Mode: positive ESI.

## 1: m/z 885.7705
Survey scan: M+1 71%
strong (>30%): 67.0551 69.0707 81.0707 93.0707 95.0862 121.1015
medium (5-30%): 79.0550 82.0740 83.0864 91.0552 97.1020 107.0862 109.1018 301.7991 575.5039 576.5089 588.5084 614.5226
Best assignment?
Tentative composition C56H102NO6+. Eluted at 10.0 min. Collision energy 40.

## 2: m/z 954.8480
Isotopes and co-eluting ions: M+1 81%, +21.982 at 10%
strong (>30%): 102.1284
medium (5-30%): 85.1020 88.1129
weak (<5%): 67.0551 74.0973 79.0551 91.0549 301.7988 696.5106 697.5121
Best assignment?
Tentative composition C61H112NO6+. (p = 0.77). Eluted at 10.0 min. Collision energy 40.
Annotated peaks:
- 85.1020: C6H13+

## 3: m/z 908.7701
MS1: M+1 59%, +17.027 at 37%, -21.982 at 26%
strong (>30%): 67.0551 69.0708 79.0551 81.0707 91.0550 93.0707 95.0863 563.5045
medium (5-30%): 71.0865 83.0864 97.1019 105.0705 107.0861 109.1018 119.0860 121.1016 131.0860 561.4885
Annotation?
Ion formula C58H102NO6+; adduct and structure open. Class: Glycerolipids. (p = 1.00). Eluted at 10.0 min. Collision energy 40.
Annotated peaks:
- 131.0860: C10H11+
- 121.1016: C9H13+
- 119.0860: C9H11+
- 109.1018: C8H13+
- 107.0861: C8H11+
- 105.0705: C8H9+
- 97.1019: C7H13+
- 95.0863: C7H11+
- 93.0707: C7H9+
- 91.0550: C7H7+
- 83.0864: C6H11+
- 81.0707: C6H9+
- 79.0551: C6H7+
- 71.0865: C5H11+
- 69.0708: C5H9+
- 67.0551: C5H7+

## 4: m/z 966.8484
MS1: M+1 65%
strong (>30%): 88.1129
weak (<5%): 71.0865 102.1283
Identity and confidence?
Tentative composition C62H112NO6+. (p = 0.83). Eluted at 10.1 min. Collision energy 40.

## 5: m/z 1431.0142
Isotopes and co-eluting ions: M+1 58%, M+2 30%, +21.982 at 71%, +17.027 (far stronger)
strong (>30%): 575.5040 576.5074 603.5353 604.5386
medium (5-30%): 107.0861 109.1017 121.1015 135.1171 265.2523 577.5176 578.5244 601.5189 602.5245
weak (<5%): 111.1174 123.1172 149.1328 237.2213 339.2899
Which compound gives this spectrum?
Ion formula C79H147O17P2+; adduct and structure open. The selected precursor is its M+1 isotope peak. Eluted at 10.1 min. Collision energy 40.

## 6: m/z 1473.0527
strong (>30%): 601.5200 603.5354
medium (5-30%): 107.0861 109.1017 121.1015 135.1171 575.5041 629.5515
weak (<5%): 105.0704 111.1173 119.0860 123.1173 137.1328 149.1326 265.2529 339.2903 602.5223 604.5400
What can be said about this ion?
Ion formula C81H152NO17P2+; adduct and structure open. Much of the strong signal is not assigned to this ion. Eluted at 10.1 min. Collision energy 40.

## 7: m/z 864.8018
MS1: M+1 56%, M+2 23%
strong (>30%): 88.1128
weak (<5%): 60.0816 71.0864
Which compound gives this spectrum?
Tentative composition C54H106NO6+. (p = 0.79). Eluted at 10.1 min. Collision energy 40.

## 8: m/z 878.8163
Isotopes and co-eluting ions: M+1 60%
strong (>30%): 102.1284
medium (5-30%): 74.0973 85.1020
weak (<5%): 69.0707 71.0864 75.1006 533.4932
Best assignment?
Tentative composition C55H108NO6+. (p = 0.76). Eluted at 10.1 min. Collision energy 40.
Annotated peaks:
- 85.1020: C6H13+

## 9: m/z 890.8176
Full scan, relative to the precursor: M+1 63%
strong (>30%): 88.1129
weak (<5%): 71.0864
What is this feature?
Tentative composition C56H108NO6+. (p = 0.83). Eluted at 10.1 min. Collision energy 40.

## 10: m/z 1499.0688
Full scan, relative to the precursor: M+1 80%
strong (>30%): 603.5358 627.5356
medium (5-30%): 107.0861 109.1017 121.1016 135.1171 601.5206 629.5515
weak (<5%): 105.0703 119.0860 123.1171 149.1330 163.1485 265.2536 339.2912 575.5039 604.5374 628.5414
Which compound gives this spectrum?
Ion formula C83H154NO17P2+; adduct and structure open. Much of the strong signal is not assigned to this ion. Eluted at 10.1 min. Collision energy 40.

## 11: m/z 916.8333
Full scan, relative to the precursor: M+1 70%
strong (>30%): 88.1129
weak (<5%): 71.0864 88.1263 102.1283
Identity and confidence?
Tentative composition C58H110NO6+. (p = 0.83). Eluted at 10.1 min. Collision energy 40.

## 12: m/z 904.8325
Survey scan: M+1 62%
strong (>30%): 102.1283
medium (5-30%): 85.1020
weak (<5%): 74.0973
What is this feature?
Tentative composition C57H110NO6+. (p = 0.86). Eluted at 10.1 min. Collision energy 40.
Annotated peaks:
- 85.1020: C6H13+

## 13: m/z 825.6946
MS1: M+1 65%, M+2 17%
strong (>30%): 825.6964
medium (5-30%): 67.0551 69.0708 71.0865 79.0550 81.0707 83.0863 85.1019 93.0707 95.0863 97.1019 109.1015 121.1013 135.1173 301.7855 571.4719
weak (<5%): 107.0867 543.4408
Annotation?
Likely formula C51H94O6 ([M+Na]+, ion C51H94NaO6+). Class: Glycerolipids. (p = 0.89). Eluted at 10.1 min. Collision energy 40.
Annotated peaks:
- 825.6964: C51H94NaO6+ (precursor)
- 571.4719: C35H64NaO4+
- 543.4408: C33H60NaO4+
- 135.1173: C10H15+
- 121.1013: C9H13+
- 109.1015: C8H13+
- 107.0867: C8H11+
- 97.1019: C7H13+
- 95.0863: C7H11+
- 93.0707: C7H9+
- 85.1019: C6H13+
- 83.0863: C6H11+
- 81.0707: C6H9+
- 79.0550: C6H7+
- 71.0865: C5H11+
- 69.0708: C5H9+
- 67.0551: C5H7+

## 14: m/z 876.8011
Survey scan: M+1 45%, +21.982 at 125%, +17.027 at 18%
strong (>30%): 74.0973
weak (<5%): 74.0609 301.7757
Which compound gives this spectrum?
Tentative composition C55H106NO6+. (p = 0.89). Eluted at 10.1 min. Collision energy 40.

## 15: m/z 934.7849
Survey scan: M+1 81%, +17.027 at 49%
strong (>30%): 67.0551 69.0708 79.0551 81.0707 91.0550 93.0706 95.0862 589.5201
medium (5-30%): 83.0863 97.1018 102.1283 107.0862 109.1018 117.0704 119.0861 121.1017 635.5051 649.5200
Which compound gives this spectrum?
Ion formula C60H104NO6+; adduct and structure open. Class: Glycerolipids. (p = 0.98). Eluted at 10.1 min. Collision energy 40.
Annotated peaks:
- 121.1017: C9H13+
- 119.0861: C9H11+
- 117.0704: C9H9+
- 109.1018: C8H13+
- 107.0862: C8H11+
- 97.1018: C7H13+
- 95.0862: C7H11+
- 93.0706: C7H9+
- 91.0550: C7H7+
- 83.0863: C6H11+
- 81.0707: C6H9+
- 79.0551: C6H7+
- 69.0708: C5H9+
- 67.0551: C5H7+

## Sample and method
Organism: Homo sapiens; Rickettsia parkeri
Mass spectrometer: Thermo Q Exactive HF hybrid Orbitrap
Study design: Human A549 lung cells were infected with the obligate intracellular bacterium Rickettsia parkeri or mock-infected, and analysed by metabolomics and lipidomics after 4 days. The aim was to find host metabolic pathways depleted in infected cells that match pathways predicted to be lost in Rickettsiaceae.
Time: 4 days
Material: A549 cells
Treatment: Rickettsia parkeri infection
Strain: A549
Study: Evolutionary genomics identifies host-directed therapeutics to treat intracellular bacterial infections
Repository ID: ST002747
